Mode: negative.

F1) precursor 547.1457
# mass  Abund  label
59.014  0.11  C2H3O2-
61.988  0.09
96.960  0.09
125.024  0.32  C6H5O3-
167.035  0.50  C8H7O4-
197.045  0.16  C9H9O5-
221.082  0.11  C12H13O4-
243.030  0.13  C13H7O5-
255.030  0.26
265.108  0.35  C14H17O5-
271.025  0.69
295.119  0.19  C15H19O6-
300.027  1.00  C15H8O7-•
301.035  0.28
385.128  0.31
427.139  0.23
457.150  0.09
547.145  0.83  precursor
Result: Ion C26H27O13-, likely [M-H]- of C26H28O13; structure open. Likely class: Flavonoids. Collision energy 27.5.

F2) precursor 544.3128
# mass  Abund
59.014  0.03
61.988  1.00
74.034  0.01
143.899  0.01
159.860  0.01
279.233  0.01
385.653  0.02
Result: Formula candidates: C27H46NO10- (73% of fragment height). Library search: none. Collision energy 27.5.

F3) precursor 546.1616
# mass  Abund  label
58.030  0.48  C2H4NO-
59.014  0.04  C2H3O2-
61.988  0.03
85.029  0.05  C4H5O2-
93.035  0.02
96.960  0.05
119.050  0.34  C8H7O-
147.045  0.03
149.046  0.03
163.040  0.71  C9H7O3-
164.043  0.03
164.072  0.29  C9H10NO2-
173.045  0.05  C7H9O5-
191.020  0.03
191.055  0.05
206.082  1.00  C11H12NO3-
250.070  0.02
295.082  0.08
Result: Best ion formula, uncertain: C26H28NO12-. Collision energy 27.5.

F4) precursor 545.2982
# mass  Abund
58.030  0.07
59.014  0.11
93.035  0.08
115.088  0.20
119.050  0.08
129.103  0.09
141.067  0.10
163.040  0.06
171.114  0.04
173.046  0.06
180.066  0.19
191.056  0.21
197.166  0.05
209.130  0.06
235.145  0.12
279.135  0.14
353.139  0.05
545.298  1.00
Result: Small ions: 171.114 C8H15N2O2-, 141.067 C6H9N2O2-, 129.103 C6H13N2O-, 115.088 C5H11N2O-, 93.035 C6H5O-, 59.014 C2H3O2-, 58.030 C2H4NO-. Possible markers: 93.035 (phenolate). No formula scored well. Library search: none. Collision energy 27.5.

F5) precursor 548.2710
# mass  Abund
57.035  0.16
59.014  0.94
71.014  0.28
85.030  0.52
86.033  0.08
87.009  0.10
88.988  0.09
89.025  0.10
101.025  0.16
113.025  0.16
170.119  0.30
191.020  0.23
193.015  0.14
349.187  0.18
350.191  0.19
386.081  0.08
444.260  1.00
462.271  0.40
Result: Neutral losses: C3H2O3 to 462.271. Formula candidates: C25H42NO12- (88% of fragment height). If C25H42NO12-: peaks explained: 462.271 C22H40NO9-, 444.260 C22H38NO8-, 349.187 C16H29O8-, 193.015 C9H5O5-, 191.020 C6H7O7-, 170.119 C9H16NO2-, 113.025 C5H5O3-, 101.025 C4H5O3-, 89.025 C3H5O3-, 88.988 C2HO4-, 87.009 C3H3O3-, 85.030 C4H5O2-, 71.014 C3H3O2-, 59.014 C2H3O2-, 57.035 C3H5O-. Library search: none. Collision energy 27.5.

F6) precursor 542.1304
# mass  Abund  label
61.988  0.03
71.014  0.01
85.029  0.04  C4H5O2-
93.035  0.02
96.960  0.02
127.040  0.01
135.045  0.04
144.045  1.00  C9H6NO-
145.049  0.02
161.024  0.01
173.045  0.06  C7H9O5-
179.035  0.04
188.035  0.47  C10H6NO3-
189.039  0.01
191.056  0.75  C7H11O6-
192.060  0.01
353.087  0.14
Result: [M-H]- of C26H25NO12; a weak lead is O=C(C=Cc1ccc(O)c(O)c1)OC1CC(O)(C(=O)O)CC(OC(=O)CC2(O)C(=O)Nc3ccccc32)C1O or something close to it. Likely class: Organooxygen compounds. Collision energy 27.5.
Candidates for C26H25NO12 [M-H]-, with the chance of each: O=C(C=Cc1ccc(O)c(O)c1)OC1CC(O)(C(=O)O)CC(OC(=O)CC2(O)C(=O)Nc3ccccc32)C1O, p=21%; O=C(C=Cc1ccc(O)c(O)c1)OC1CC(O)(C(=O)O)CC(O)C1OC(=O)CC1(O)C(=O)Nc2ccccc21, p=13%; other, p=66%

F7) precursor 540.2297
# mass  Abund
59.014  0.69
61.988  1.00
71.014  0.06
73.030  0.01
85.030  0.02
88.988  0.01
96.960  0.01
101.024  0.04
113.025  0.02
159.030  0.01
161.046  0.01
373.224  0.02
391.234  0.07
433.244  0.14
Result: Small ions: 71.014 C3H3O2-, 59.014 C2H3O2-. No formula scored well. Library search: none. Collision energy 27.5.

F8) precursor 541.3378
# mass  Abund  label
59.014  1.00  C2H3O2-
61.988  0.01
277.218  0.04
Result: Best ion formula, uncertain: C29H49O9-. Collision energy 27.5.

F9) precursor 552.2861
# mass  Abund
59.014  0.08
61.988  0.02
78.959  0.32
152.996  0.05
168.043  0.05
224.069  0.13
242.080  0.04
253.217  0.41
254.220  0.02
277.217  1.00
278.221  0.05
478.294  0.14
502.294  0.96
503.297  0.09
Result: Formula candidates: C25H48NO8P2- (88% of fragment height). If right, neutral C25H49NO8P2, [M-H]-. If C25H48NO8P2-: main product ions: 277.217 C18H29O2-, 253.217 C16H29O2-, 224.069 C7H15NO5P-, 168.043 C4H11NO4P-, 152.996 C3H6O5P-, 78.959 O3P-, 59.014 C2H3O2-. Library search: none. Collision energy 27.5.

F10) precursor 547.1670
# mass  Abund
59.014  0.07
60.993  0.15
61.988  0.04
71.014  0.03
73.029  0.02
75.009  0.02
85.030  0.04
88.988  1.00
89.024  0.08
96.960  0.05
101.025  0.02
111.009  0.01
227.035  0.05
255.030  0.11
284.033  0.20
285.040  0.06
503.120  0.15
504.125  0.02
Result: Small ions: 89.024 C3H5O3-, 59.014 C2H3O2-. No formula scored well. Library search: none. Collision energy 27.5.

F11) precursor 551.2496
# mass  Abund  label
59.014  0.65  C2H3O2-
71.014  0.24  C3H3O2-
85.029  0.09  C4H5O2-
89.024  0.07  C3H5O3-
101.024  0.14  C4H5O3-
113.025  0.08  C5H5O3-
146.074  0.08
178.063  0.07
273.186  0.11  C18H25O2-
285.186  0.30  C19H25O2-
287.202  0.42  C19H27O2-
429.228  0.15  C25H33O6-
435.238  0.15  C24H35O7-
447.238  0.40  C25H35O7-
477.249  0.22  C26H37O8- (loss of C2H2O3)
489.249  1.00  C27H37O8- (loss of CH2O3)
490.251  0.09
507.259  0.14
Result: Best ion formula, uncertain: C28H39O11-. Collision energy 27.5.

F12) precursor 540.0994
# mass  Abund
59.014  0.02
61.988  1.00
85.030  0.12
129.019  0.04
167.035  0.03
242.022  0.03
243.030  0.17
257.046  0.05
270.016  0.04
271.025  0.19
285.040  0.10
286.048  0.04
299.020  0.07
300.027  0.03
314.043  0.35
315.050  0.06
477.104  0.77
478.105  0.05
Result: Small ions: 85.030 C4H5O2-. Formula candidates: C22H27BrN3O8- (96% of fragment height). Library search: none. Collision energy 27.5.

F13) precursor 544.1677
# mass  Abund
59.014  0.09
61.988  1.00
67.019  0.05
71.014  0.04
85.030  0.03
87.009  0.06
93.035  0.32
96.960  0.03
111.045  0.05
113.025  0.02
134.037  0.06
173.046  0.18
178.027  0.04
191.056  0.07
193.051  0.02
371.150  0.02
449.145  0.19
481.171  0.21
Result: Small ions: 111.045 C6H7O2-, 93.035 C6H5O-, 87.009 C3H3O3-, 67.019 C4H3O-, 59.014 C2H3O2-. Possible markers: 93.035 (phenolate). No formula scored well. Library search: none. Collision energy 27.5.

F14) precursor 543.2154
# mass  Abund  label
136.017  0.07
146.037  0.05
151.040  0.11  C8H7O3-
161.024  0.03
174.032  0.13  C10H6O3-•
175.040  0.07  C10H7O3-
175.076  0.08  C11H11O2-
177.056  0.07  C10H9O3-
187.076  0.07  C12H11O2-
189.055  0.08  C11H9O3-
203.071  0.15  C12H11O3-
215.071  0.18  C13H11O3-
229.087  0.04
233.082  0.10  C13H13O4-
409.127  0.06
438.168  0.30  C25H26O7-•
507.239  1.00  C30H35O7- (loss of HCl)
508.241  0.07
Result: Best ion formula, uncertain: C30H36ClO7-. Collision energy 27.5.

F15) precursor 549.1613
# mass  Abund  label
115.921  0.06
119.050  0.16  C8H7O-
123.009  0.08
124.017  0.33  C6H4O3-•
139.040  0.17  C7H7O3-
152.011  0.38  C7H4O4-•
163.040  0.16  C9H7O3-
191.035  0.22  C10H7O4-
192.043  0.06
204.043  0.13  C11H8O4-•
221.045  0.14  C11H9O5-
222.053  0.30  C11H10O5-•
237.076  0.07
341.066  0.08
372.085  0.48
387.108  1.00
388.111  0.06
549.160  0.35  precursor
Result: Ion C26H29O13-, likely [M-H]- of C26H30O13; structure open. Collision energy 27.5.

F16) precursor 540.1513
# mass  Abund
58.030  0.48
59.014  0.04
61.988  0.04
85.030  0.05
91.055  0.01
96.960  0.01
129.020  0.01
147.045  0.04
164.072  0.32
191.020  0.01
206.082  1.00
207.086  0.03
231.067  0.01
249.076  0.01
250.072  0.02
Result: Small ions: 85.030 C4H5O2-, 58.030 C2H4NO-. Formula candidates: C19H30N3O13S- (96% of fragment height). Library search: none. Collision energy 27.5.

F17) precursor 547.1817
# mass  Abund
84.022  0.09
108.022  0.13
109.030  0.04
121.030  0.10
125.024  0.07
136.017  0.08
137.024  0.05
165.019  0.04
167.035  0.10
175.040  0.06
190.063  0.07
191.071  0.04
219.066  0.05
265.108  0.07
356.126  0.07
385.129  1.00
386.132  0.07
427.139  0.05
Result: Ion C27H31O12-, likely [M-H]- of C27H32O12; structure open. Collision energy 27.5.

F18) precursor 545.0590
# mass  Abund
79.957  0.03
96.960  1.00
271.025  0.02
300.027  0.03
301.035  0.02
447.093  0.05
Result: Reads as inorganic or metal-containing ion. Collision energy 27.5.

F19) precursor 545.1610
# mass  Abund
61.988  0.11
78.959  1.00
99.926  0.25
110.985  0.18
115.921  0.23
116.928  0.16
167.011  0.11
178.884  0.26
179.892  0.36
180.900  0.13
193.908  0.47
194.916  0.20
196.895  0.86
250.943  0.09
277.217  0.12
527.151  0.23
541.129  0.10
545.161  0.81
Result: Neutral losses: H2O to 527.151. No formula scored well. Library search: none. Collision energy 27.5.

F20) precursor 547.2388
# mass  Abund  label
59.014  1.00  C2H3O2-
61.988  0.11
71.014  0.18  C3H3O2-
73.030  0.10  C3H5O2-
85.029  0.08  C4H5O2-
88.988  0.23  C2HO4-
89.024  0.13  C3H5O3-
96.960  0.08
101.025  0.14  C4H5O3-
113.024  0.07  C5H5O3-
119.035  0.06  C4H7O4-
136.016  0.06
191.056  0.08  C7H11O6-
231.103  0.15  C14H15O3-
343.117  0.07
503.250  0.94  C24H39O11- (loss of CO2)
504.254  0.07
547.238  0.35  precursor
Result: Best ion formula, uncertain: C25H39O13-. Collision energy 27.5.

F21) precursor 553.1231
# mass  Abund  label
59.014  0.17  C2H3O2-
61.988  0.06
71.014  0.06  C3H3O2-
73.029  0.04  C3H5O2-
79.957  0.06
85.030  0.16  C4H5O2-
96.960  1.00  HO4S-
101.024  0.06  C4H5O3-
103.004  0.07  C3H3O4-
164.986  0.07  C4H5O5S-
167.035  0.07  C8H7O4-
241.002  0.08  C6H9O8S-
373.092  0.08
391.123  0.04
467.122  0.67  C21H23O12- (loss of H6O3S)
468.126  0.04
509.133  0.37
553.122  0.38  precursor
Result: Best ion formula, uncertain: C21H29O15S-. Collision energy 27.5.

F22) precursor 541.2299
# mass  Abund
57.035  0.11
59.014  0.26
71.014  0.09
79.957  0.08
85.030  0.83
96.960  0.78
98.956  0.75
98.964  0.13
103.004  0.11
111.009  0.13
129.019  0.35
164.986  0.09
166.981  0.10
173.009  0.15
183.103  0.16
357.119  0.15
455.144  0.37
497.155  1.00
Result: Best ion formula, uncertain: C26H37O12-. Much of the strong signal is not assigned to this ion. Collision energy 27.5.

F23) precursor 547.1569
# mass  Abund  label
59.014  0.14  C2H3O2-
71.014  0.20  C3H3O2-
83.014  0.06  C4H3O2-
85.029  0.08  C4H5O2-
87.009  0.32  C3H3O3-
96.960  0.06
111.009  0.09  C5H3O3-
115.004  0.57  C4H3O4-
139.004  0.18
157.014  0.28  C6H5O5-
175.025  1.00  C6H7O6-
295.108  0.07
327.135  0.04  C18H19N2O4-
371.124  0.10  C16H21NO9-•
429.129  0.05
467.146  0.07  C24H23N2O8- (loss of CH4O4)
485.156  0.11  C24H25N2O9- (loss of CH2O3)
487.137  0.05  C23H23N2O10- (loss of C2H4O2)
Result: Best ion formula, uncertain: C25H27N2O12-. Collision energy 27.5.

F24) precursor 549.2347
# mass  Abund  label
59.014  0.19  C2H3O2-
61.988  0.06
71.014  0.04  C3H3O2-
85.030  0.05  C4H5O2-
137.025  0.06  C7H5O3-
150.032  0.03
160.053  0.14  C10H8O2-•
192.043  0.17  C10H8O4-•
273.186  0.04
289.072  0.08  C15H13O6-
301.181  0.25  C19H25O3-
315.015  0.04
345.061  0.05  C17H13O8-
445.222  0.11
463.234  0.49  C25H35O8- (loss of C3H2O3)
464.235  0.04
505.245  1.00  C27H37O9- (loss of CO2)
506.248  0.08
Result: Best ion formula, uncertain: C28H37O11-. Collision energy 27.5.

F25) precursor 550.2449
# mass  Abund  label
59.014  0.17  C2H3O2-
61.988  0.15
109.029  0.17  C6H5O2-
123.045  0.09  C7H7O2-
125.024  0.25  C6H5O3-
137.024  0.67  C7H5O3-
149.024  0.09  C8H5O3-
150.032  0.23  C8H6O3-•
151.040  0.15  C8H7O3-
159.045  0.09  C10H7O2-
164.012  0.11
165.019  0.22  C8H5O4-
173.061  0.08  C11H9O2-
179.035  0.24  C9H7O4-
287.055  0.08
289.072  0.60  C15H13O6-
370.201  0.16  C19H30O7-•
550.244  1.00  precursor
Result: Best ion formula, uncertain: C31H36NO8-. Collision energy 27.5.

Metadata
Species named by the depositors: Zanthoxylum armatum
Instrument: Q Exactive
Data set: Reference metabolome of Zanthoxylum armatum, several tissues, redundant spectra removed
